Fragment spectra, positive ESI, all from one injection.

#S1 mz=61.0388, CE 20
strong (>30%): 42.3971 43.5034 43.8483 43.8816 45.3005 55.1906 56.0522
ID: Ion formula probably CH5N2O+. This scan alone may not settle the call. Some main peaks are unassigned, so the spectrum may be mixed. RT = 174 s

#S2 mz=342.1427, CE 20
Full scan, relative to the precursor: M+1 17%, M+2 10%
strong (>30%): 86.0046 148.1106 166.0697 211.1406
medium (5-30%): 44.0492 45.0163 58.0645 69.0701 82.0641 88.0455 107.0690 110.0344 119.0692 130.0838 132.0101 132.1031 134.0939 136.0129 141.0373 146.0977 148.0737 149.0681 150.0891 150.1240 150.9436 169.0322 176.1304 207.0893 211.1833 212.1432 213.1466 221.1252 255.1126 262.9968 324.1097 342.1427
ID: Small ions: 132.1031 C6H14NO2+, 119.0692 C5H11O3+, 107.0690 C4H11O3+, 69.0701 C5H9+, 58.0645 C3H8N+, 44.0492 C2H6N+. RT = 174 s

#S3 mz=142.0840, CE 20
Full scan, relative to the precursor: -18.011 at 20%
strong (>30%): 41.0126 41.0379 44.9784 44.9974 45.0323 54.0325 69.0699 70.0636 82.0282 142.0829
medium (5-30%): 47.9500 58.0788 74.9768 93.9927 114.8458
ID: Ion formula probably C7H12NO2+. This scan alone may not settle the call. RT = 168 s.
Peak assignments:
- m/z 82.0282 C4H4NO+ loss of C3H8O
- m/z 70.0636 C4H8N+ loss of C3H4O2
- m/z 69.0699 C5H9+ loss of C2H3NO2
- m/z 54.0325 C3H4N+ loss of C4H8O2
- m/z 45.0323 C2H5O+ loss of C5H7NO
- m/z 44.9974 CHO2+ loss of C6H11N
- m/z 41.0379 C3H5+

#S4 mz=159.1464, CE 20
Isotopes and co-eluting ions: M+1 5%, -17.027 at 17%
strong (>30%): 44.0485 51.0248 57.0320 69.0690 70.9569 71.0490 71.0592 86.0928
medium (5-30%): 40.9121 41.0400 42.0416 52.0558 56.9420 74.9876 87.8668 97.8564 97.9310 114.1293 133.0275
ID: C8H19N2O+; most likely C8H18N2O as [M+H]+. No structure assigned. This scan alone may not settle the call. RT = 172 s.
Peak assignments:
- m/z 71.0592 C3H7N2+ loss of C5H12O
- m/z 71.0490 C4H7O+ loss of C4H12N2
- m/z 69.0690 C5H9+ loss of C3H10N2O
- m/z 57.0320 C3H5O+
- m/z 44.0485 C2H6N+
- m/z 41.0400 C3H5+

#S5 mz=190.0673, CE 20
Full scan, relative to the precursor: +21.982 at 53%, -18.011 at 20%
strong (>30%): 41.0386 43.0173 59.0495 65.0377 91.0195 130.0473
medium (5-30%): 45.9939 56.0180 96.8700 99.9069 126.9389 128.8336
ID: Ion formula probably C7H12NO5+. This scan alone may not settle the call. RT = 169 s.
Peak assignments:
- m/z 130.0473 C5H8NO3+ loss of C2H4O2
- m/z 65.0377 C5H5+
- m/z 59.0495 C3H7O+
- m/z 43.0173 C2H3O+
- m/z 41.0386 C3H5+

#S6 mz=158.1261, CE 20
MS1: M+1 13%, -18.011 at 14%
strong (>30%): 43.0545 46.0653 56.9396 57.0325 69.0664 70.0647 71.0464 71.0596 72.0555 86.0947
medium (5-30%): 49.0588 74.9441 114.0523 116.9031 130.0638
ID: Ion formula probably C7H16N3O+. This scan alone may not settle the call. RT = 167 s.
Peak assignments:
- m/z 86.0947 C5H12N+ loss of C2H4N2O
- m/z 71.0596 C3H7N2+ loss of C4H9NO
- m/z 70.0647 C4H8N+ loss of C3H8N2O
- m/z 57.0325 C3H5O+
- m/z 46.0653 C2H8N+
- m/z 43.0545 C3H7+

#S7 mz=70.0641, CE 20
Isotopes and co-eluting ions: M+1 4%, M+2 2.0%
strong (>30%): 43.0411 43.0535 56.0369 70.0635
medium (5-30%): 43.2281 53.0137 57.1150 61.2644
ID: C4H8N+; most likely C4H7N as [M+H]+. No structure assigned. This scan alone may not settle the call. RT = 172 s.
Peak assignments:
- m/z 70.0635 precursor
- m/z 43.0535 C3H7+ loss of HCN
Structure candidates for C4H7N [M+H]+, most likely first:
- Butyronitrile, CCCC#N, p=31%
- 1-Pyrroline, C1=NCCC1, p=4%
- something else, p=65%

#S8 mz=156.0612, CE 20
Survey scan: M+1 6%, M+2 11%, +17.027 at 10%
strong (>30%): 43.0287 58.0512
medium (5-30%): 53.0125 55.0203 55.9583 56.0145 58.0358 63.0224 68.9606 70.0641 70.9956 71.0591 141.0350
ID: Small ions: 70.0641 C4H8N+. RT = 175 s

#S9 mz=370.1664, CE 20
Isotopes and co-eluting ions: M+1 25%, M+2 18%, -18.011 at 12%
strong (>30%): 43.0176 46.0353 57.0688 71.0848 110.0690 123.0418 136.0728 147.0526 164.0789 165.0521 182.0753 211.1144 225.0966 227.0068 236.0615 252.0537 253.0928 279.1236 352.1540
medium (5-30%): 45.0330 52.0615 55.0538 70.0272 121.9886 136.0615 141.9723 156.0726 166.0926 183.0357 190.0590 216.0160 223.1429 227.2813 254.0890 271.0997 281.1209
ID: Losses from the precursor: H2O to 352.1540. Small ions: 71.0848 C5H11+, 70.0272 C3H4NO+, 57.0688 C4H9+, 55.0538 C4H7+, 45.0330 C2H5O+, 43.0176 C2H3O+. RT = 172 s

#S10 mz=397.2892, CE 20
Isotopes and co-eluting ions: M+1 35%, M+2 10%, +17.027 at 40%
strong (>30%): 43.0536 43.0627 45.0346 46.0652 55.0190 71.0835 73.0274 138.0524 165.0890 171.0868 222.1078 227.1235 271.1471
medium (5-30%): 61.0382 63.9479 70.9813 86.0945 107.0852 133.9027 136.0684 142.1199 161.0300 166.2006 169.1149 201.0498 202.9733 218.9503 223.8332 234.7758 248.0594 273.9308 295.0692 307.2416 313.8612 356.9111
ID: Small ions: 86.0945 C5H12N+, 73.0274 C3H5O2+, 71.0835 C5H11+, 55.0190 C3H3O+, 46.0652 C2H8N+, 45.0346 C2H5O+, 43.0536 C3H7+. RT = 167 s

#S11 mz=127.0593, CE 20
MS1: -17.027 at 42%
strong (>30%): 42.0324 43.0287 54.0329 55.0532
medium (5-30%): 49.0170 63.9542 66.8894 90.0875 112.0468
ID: Ion formula probably C4H7N4O+. This scan alone may not settle the call. RT = 168 s.
Peak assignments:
- m/z 54.0329 C3H4N+ loss of CH3N3O
- m/z 42.0324 C2H4N+ loss of C2H3N3O

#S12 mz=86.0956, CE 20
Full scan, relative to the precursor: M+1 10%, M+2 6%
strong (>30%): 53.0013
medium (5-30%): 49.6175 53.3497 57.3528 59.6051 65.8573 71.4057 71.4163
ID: Ion formula C5H12N+; adduct and structure open. This scan alone may not settle the call. Some main peaks are unassigned, so the spectrum may be mixed. RT = 174 s

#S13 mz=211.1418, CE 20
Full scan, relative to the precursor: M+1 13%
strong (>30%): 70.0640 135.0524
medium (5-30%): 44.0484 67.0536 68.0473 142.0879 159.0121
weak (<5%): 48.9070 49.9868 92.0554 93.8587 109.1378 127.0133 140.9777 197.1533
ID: Ion formula C11H19N2O2+; adduct and structure open. This scan alone may not settle the call. RT = 173 s.
Peak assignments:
- m/z 70.0640 C4H8N+
- m/z 68.0473 C4H6N+
- m/z 67.0536 C5H7+
- m/z 44.0484 C2H6N+
Structure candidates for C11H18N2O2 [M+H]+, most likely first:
- Cyclo(proline-leucine), CC(C)CC1NC(=O)C2CCCN2C1=O, p=25%
- something else, p=75%

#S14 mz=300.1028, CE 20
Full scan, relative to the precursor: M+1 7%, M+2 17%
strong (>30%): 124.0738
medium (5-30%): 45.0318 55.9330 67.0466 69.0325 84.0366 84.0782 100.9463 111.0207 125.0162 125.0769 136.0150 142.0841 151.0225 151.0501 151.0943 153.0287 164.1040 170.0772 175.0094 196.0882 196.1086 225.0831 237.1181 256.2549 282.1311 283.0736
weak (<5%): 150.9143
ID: Ion formula probably C13H18NO7+. This scan alone may not settle the call. RT = 175 s.
Peak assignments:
- m/z 151.0225 C4H7O6+
- m/z 142.0841 C7H12NO2+
- m/z 124.0738 C7H10NO+
- m/z 69.0325 C4H5O+
- m/z 45.0318 C2H5O+

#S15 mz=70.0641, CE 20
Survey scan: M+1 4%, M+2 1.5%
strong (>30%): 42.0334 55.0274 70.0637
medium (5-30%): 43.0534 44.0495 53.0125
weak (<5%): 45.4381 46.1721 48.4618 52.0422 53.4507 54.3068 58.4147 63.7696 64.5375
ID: C4H8N+; most likely C4H7N as [M+H]+. No structure assigned. This scan alone may not settle the call. RT = 171 s.
Peak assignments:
- m/z 70.0637 precursor
- m/z 44.0495 C2H6N+ loss of C2H2
- m/z 43.0534 C3H7+ loss of HCN
- m/z 42.0334 C2H4N+ loss of C2H4
Structure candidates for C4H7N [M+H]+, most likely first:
- Butyronitrile, CCCC#N, p=31%
- 1-Pyrroline, C1=NCCC1, p=4%
- something else, p=65%

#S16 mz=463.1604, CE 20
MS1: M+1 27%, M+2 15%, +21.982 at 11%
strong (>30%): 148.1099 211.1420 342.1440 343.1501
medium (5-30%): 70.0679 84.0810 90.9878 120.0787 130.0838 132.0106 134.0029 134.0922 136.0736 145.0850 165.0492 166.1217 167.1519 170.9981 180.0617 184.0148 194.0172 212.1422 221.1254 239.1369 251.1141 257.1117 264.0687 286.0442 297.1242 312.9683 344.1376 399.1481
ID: Formula candidates: C21H27N4O6S+ 0.16. Small ions: 84.0810 C5H10N+. RT = 173 s

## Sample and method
Organism or sample type: Homo sapiens
MS platform: Bruker TIMS tof MS
Study design: Evaluates filter aided sample preparation (FASP) as a way to isolate both protein and metabolite fractions from one urine sample. Metabolite profiles of FASP filtrate and FASP residue (concentrate) are compared with untreated raw urine by LC-MS.
Material: urine
Extract: untreated raw urine
Run details: sample source: Urine; chromatography: Reversed phase; Bruker Intensity Solo 1.8 C18-2 (2.1 × 100 mm 1.8 μm 90 Å); factor: Metabolite peak Area
Dataset: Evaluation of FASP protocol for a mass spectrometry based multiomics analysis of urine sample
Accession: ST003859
